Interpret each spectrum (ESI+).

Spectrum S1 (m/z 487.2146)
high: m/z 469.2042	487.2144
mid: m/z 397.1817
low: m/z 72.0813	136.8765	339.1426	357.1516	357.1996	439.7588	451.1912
Tentative formulas, best first: C28H28FN4O3+ 0.10. By mass alone: 72.0813 C4H10N+. Elutes at 454 s.

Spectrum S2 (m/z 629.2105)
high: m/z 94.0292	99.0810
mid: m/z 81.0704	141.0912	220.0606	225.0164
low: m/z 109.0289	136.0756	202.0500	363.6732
By mass alone: 141.0912 C8H13O2+, 109.0289 C6H5O2+, 99.0810 C6H11O+, 94.0292 C5H4NO+, 81.0704 C6H9+. Elutes at 442 s.

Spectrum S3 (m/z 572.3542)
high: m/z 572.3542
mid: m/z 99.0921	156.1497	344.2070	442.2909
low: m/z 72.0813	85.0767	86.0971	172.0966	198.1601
By mass alone: 156.1497 C8H18N3+, 99.0921 C5H11N2+, 86.0971 C5H12N+, 85.0767 C4H9N2+, 72.0813 C4H10N+. Elutes at 451 s.

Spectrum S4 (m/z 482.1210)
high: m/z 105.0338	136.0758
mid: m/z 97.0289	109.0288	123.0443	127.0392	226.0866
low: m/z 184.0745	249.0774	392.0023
Tentative formulas, best first: C21H25NO10P+ 0.81; C26H21NNaO7+ 0.14. Assuming C21H25NO10P+: main product ions: 226.0866 C14H12NO2+, 184.0745 C5H15NO4P+, 136.0758 C8H10NO+, 127.0392 C6H7O3+, 123.0443 C7H7O2+, 109.0288 C6H5O2+, 105.0338 C7H5O+, 97.0289 C5H5O2+. Elutes at 432 s.

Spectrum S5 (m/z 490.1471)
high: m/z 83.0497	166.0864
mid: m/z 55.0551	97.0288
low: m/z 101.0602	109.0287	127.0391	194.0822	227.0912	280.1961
By mass alone: 101.0602 C5H9O2+, 97.0288 C5H5O2+, 83.0497 C5H7O+, 55.0551 C4H7+. Elutes at 439 s.

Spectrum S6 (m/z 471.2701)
high: m/z 341.2072 [C17H29N2O5+]
mid: m/z 169.0971 [C8H13N2O2+]	323.1966 [C17H27N2O4+]
low: m/z 109.0763	109.1017	113.0596	151.0866 [C8H11N2O+]	187.1077 [C8H15N2O3+]	305.1864	323.1581
Best ion formula, uncertain: C23H39N2O8+. Confidence 0.66. Elutes at 438 s.

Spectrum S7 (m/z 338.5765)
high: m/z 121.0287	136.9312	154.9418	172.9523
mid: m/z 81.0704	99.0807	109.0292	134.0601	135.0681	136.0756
By mass alone: 109.0292 C6H5O2+, 99.0807 C6H11O+, 81.0704 C6H9+. Elutes at 453 s.

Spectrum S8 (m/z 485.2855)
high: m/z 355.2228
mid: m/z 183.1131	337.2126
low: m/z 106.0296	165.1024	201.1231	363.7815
Tentative formulas, best first: C24H41N2O8+ 0.48. Elutes at 452 s.

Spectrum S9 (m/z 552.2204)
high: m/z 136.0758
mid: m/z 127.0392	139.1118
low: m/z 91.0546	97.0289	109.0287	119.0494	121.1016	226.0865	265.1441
Tentative formulas, best first: C23H39NO12P+ 0.49; C28H35NNaO9+ 0.14. By mass alone: 127.0392 C6H7O3+, 109.0287 C6H5O2+, 97.0289 C5H5O2+. Elutes at 431 s.

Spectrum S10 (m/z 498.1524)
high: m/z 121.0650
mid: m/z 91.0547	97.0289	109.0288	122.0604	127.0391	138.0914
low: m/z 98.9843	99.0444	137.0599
Tentative formulas, best first: C22H29NO10P+ 0.28; C27H25NNaO7+ 0.11. By mass alone: 127.0391 C6H7O3+, 122.0604 C7H8NO+, 121.0650 C8H9O+, 109.0288 C6H5O2+, 99.0444 C5H7O2+, 97.0289 C5H5O2+, 91.0547 C7H7+. Elutes at 432 s.

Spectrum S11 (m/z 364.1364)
high: m/z 244.0947 [C12H15NNaO3+]
mid: m/z 86.0969 [C5H12N+]	143.0312 [C4H8NaO4+]
low: m/z 60.0862	92.0306	118.1540	159.1587	364.1379 [precursor]
Best ion formula, uncertain: C16H23NNaO7+. Confidence 0.51. Elutes at 434 s.

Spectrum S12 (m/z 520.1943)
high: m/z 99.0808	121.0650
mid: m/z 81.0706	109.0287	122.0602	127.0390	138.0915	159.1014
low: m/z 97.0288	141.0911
By mass alone: 122.0602 C7H8NO+, 121.0650 C8H9O+, 109.0287 C6H5O2+, 99.0808 C6H11O+, 97.0288 C5H5O2+, 81.0706 C6H9+. Elutes at 431 s.

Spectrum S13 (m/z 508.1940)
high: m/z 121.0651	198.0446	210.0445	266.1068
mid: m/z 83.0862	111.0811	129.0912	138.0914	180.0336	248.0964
Tentative formulas, best first: C21H35NO11P+ 0.33. By mass alone: 129.0912 C7H13O2+, 121.0651 C8H9O+, 111.0811 C7H11O+, 83.0862 C6H11+. Elutes at 448 s.

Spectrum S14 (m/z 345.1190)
high: m/z 288.0981 [C14H14N3O4+ loss of C2H3NO]	313.0932 [C15H13N4O4+ loss of CH4O]	345.1189 [precursor]
mid: m/z 189.1021 [C11H13N2O+]	214.0971	256.0715	302.1114	317.0583
low: m/z 246.1245 [C13H16N3O2+ loss of C3HNO3]	299.0485
Likely formula C16H16N4O5 ([M+H]+, ion C16H17N4O5+). Confidence 0.77. Elutes at 441 s.
Possible structures for C16H16N4O5 [M+H]+ (probability): 0.16 methyl 4-(1,3,7-trimethyl-2,6-dioxopurin-8-yl)oxybenzoate, COC(=O)c1ccc(Oc2nc3c(c(=O)n(C)c(=O)n3C)n2C)cc1; 0.84 none of these

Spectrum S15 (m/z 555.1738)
high: m/z 83.0497 [C5H7O+]	94.0292 [C5H4NO+]
mid: m/z 55.0549 [C4H7+]	121.0650 [C8H9O+]
low: m/z 109.0287 [C6H5O2+]	122.0606	127.0397 [C6H7O3+]	138.0921 [C8H12NO+]	307.0590 [C11H16O8P+]	320.1127 [C9H23NO9P+]
Best ion formula, uncertain: C24H32N2O11P+. Confidence 0.51. Elutes at 441 s.

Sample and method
Source: Caenorhabditis elegans
MS platform: Q Exactive HF
Study design: Comparative metabolomics of C. elegans mutants lacking lysosome-related organelles (glo-1) or carboxylesterases (cest genes) against wild type, to find which modular ascarosides and glucosides depend on them. Worm body (endo) and spent medium (exo) extracts were analysed.
Genotype: wild type (N2)
Material: worm body (endo-metabolome)
Method: MS2 acquisition: inc1
Project: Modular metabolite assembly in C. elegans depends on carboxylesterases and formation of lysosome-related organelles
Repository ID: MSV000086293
